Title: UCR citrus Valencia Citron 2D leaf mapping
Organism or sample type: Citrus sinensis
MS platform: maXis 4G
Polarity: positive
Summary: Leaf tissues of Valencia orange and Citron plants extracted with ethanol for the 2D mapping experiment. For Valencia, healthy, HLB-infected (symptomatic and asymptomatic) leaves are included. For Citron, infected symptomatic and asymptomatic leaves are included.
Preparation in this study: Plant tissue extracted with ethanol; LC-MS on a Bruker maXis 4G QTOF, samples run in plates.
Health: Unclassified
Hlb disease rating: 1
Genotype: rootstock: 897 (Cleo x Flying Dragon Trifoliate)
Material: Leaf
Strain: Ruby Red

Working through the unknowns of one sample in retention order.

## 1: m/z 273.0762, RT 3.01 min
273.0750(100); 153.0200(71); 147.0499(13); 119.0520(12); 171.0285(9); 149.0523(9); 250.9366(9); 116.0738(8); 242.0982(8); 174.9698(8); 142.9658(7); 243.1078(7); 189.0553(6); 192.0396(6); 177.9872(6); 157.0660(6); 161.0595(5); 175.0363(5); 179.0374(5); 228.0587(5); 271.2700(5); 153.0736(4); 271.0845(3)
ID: C15H13O5+; most likely C15H12O5 as [M+H]+. No structure assigned.

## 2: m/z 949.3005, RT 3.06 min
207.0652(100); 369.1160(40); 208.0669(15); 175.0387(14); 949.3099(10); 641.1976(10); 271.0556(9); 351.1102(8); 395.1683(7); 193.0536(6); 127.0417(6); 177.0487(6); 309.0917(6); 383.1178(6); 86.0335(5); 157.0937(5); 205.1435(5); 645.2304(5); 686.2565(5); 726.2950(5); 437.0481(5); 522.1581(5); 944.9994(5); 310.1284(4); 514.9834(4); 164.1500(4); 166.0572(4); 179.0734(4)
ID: C44H53O23+; most likely C44H52O23 as [M+H]+. No structure assigned. This scan alone may not settle the call. Confidence 0.91.
Annotated peaks: m/z 175.0387 C10H7O3+; m/z 205.1435 C10H21O4+; m/z 207.0652 C11H11O4+; m/z 309.0917 C22H13O2+; m/z 351.1102 C10H23O13+; m/z 369.1160 C17H21O9+; m/z 383.1178 C14H23O12+; m/z 395.1683 C20H27O8+; m/z 437.0481 C22H13O10+; m/z 645.2304 C36H37O11+

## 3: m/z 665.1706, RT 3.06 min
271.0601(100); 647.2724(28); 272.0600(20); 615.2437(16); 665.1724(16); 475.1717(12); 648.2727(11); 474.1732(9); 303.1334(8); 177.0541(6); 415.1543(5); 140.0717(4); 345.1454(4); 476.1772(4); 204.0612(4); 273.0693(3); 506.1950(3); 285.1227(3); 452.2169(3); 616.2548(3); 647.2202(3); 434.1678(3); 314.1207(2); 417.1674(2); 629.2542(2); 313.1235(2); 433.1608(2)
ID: Ion formula probably C30H33O17+. Confidence 0.80.
Annotated peaks: m/z 177.0541 C10H9O3+; m/z 271.0601 C15H11O5+; m/z 345.1454 C23H21O3+; m/z 415.1543 C26H23O5+; m/z 475.1717 C28H27O7+; m/z 665.1724 C30H33O17+ (precursor)
